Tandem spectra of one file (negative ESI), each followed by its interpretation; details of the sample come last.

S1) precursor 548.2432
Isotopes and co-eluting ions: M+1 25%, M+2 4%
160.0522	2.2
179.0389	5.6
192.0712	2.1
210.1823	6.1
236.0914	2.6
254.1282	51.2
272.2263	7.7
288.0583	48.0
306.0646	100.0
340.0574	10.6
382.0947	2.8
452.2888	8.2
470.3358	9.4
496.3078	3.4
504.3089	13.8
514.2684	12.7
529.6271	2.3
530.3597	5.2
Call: Ranked ion formulas (unconfirmed): C20H43N3O10PS- (score 0.22, explains 66%). Observed at 70.4 min. Collision energy 35.

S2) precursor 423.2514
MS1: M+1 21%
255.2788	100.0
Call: Ion formula probably C20H40O7P-. A better scan would help confirm this. Some main peaks are unassigned, so the spectrum may be mixed. Observed at 70.5 min. Collision energy 35.

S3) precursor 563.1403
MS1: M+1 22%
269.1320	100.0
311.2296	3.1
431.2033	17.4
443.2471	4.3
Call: Ion formula probably C26H27O14-. A better scan would help confirm this. Observed at 70.5 min. Collision energy 35.

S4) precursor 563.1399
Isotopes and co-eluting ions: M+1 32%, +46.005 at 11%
269.1404	100.0 C14H21O5-
311.2152	4.0
365.3873	3.6
431.2086	18.6
443.1371	4.9
Call: Ion formula probably C26H27O14-. A better scan would help confirm this. Observed at 71.1 min. Collision energy 35.
Possible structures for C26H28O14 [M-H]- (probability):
- Schaftoside, O=c1cc(-c2ccc(O)cc2)oc2c(C3OCC(O)C(O)C3O)c(O)c(C3OC(CO)C(O)C(O)C3O)c(O)c12, p=0.19
- something else, p=0.81

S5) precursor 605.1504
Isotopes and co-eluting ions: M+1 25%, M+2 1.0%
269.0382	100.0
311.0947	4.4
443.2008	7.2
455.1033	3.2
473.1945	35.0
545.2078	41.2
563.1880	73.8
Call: Ion formula probably C28H29O15-. A better scan would help confirm this. Some main peaks are unassigned, so the spectrum may be mixed. Observed at 71.2 min. Collision energy 35.

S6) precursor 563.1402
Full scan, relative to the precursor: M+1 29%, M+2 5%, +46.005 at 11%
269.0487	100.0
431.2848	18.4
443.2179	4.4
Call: Ion formula C26H27O14-; adduct and structure open. A better scan would help confirm this. Observed at 71.5 min. Collision energy 35.

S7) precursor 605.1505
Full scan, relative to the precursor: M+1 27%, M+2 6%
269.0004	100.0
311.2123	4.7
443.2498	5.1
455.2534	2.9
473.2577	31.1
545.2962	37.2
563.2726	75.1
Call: Ion formula probably C28H29O15-. Some main peaks are unassigned, so the spectrum may be mixed. Observed at 71.7 min. Collision energy 35.

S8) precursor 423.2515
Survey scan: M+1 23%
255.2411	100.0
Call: Ion formula probably C20H40O7P-. A better scan would help confirm this. Observed at 71.8 min. Collision energy 35.

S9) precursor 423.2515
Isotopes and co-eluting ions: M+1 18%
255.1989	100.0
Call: Ion formula probably C20H40O7P-. A better scan would help confirm this. Observed at 71.8 min. Collision energy 35.

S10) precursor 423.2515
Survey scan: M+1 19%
255.2686	100.0 C17H35O- loss of C3H5O6P
Call: Ion formula probably C20H40O7P-. Observed at 71.8 min. Collision energy 35.

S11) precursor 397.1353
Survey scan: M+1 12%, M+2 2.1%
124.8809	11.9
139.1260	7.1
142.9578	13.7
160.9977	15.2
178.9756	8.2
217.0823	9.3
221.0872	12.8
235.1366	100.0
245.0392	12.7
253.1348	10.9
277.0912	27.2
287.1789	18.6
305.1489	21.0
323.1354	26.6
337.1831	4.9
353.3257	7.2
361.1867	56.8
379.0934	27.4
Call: Ion formula probably C15H25O12-. A better scan would help confirm this. Some main peaks are unassigned, so the spectrum may be mixed. Observed at 72.1 min. Collision energy 35.

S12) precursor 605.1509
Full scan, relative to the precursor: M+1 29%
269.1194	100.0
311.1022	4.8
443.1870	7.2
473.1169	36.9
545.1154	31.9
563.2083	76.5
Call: Ion formula probably C28H29O15-. A better scan would help confirm this. Some main peaks are unassigned, so the spectrum may be mixed. Observed at 72.2 min. Collision energy 35.

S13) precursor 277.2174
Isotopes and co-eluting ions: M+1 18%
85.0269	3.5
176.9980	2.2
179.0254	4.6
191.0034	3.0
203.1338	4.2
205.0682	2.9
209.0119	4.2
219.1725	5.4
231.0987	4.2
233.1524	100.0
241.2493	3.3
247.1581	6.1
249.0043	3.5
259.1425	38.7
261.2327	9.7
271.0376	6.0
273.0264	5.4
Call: Ion formula probably C18H29O2-. Observed at 72.3 min. Collision energy 35.

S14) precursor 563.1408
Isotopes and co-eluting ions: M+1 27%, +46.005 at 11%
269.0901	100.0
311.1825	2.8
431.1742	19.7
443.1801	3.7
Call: Ion formula probably C26H27O14-. A better scan would help confirm this. Observed at 72.3 min. Collision energy 35.

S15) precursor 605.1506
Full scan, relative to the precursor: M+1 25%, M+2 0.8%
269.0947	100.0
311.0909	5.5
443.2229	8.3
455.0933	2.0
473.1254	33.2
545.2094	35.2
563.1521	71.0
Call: Ion formula probably C28H29O15-. A better scan would help confirm this. Observed at 72.6 min. Collision energy 35.

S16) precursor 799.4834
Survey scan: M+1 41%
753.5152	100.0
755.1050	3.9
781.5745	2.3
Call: Ion formula probably C42H71O14-. A better scan would help confirm this. Some main peaks are unassigned, so the spectrum may be mixed. Observed at 72.7 min. Collision energy 35.

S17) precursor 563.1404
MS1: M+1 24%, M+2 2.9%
269.0877	100.0 C9H17O9-
311.1096	3.1
403.3559	3.7
431.1948	19.8
443.1456	5.7
Call: Ion formula probably C26H27O14-. A better scan would help confirm this. Observed at 72.9 min. Collision energy 35.
Possible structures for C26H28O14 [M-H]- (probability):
- Apiin, O=c1cc(-c2ccc(O)cc2)oc2cc(OC3OC(CO)C(O)C(O)C3OC3OCC(O)(CO)C3O)cc(O)c12, p=0.16
- Schaftoside, O=c1cc(-c2ccc(O)cc2)oc2c(C3OCC(O)C(O)C3O)c(O)c(C3OC(CO)C(O)C(O)C3O)c(O)c12, p=0.03
- something else, p=0.81

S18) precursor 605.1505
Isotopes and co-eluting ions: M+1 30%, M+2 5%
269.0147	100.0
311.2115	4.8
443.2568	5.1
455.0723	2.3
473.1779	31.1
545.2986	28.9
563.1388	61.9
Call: Losses from the precursor: C2H2O to 563.1388. Ranked ion formulas (unconfirmed): C22H30N4O14P- (score 0.09, explains 76%). Observed at 73.1 min. Collision energy 35.

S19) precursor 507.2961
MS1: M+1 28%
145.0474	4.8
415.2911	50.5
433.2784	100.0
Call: Ion formula probably C28H43O8-. A better scan would help confirm this. Observed at 73.3 min. Collision energy 35.

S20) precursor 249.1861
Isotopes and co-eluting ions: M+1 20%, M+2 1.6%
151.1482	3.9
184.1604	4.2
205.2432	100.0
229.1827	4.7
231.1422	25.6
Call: Ion formula probably C16H25O2-. A better scan would help confirm this. Some main peaks are unassigned, so the spectrum may be mixed. Observed at 73.3 min. Collision energy 35.

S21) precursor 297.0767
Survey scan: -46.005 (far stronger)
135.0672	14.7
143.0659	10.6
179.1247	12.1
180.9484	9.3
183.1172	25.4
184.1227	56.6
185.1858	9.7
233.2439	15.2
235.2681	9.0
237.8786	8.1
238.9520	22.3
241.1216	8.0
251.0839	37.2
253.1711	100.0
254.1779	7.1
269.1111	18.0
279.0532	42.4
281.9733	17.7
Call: Ion formula probably C17H13O5-. A better scan would help confirm this. Some main peaks are unassigned, so the spectrum may be mixed. Observed at 73.6 min. Collision energy 35.

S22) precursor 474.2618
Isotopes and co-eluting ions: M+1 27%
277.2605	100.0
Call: Ion formula probably C23H41NO7P-. A better scan would help confirm this. Observed at 73.8 min. Collision energy 35.

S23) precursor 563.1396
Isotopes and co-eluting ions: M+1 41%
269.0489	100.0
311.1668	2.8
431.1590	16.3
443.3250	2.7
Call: Ion formula probably C26H27O14-. A better scan would help confirm this. Observed at 74.0 min. Collision energy 35.

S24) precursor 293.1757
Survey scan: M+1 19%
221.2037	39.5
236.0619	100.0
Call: Ion formula probably C17H25O4-. Some main peaks are unassigned, so the spectrum may be mixed. Observed at 74.0 min. Collision energy 35.

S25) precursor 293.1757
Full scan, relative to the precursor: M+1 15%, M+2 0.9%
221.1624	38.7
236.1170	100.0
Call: Ion formula probably C17H25O4-. A better scan would help confirm this. Some main peaks are unassigned, so the spectrum may be mixed. Observed at 74.0 min. Collision energy 35.

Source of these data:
Listed for the study as a whole: Petroselinum crispum, blank sample
MS platform: LTQ-FT (Thermo Fisher Scientific)
Sample: organism: Petroselinum crispum; cultivar: Paramount; treatment: greenhouse grown; tissue: shoot
Study: LC-MS analysis of parsley
Repository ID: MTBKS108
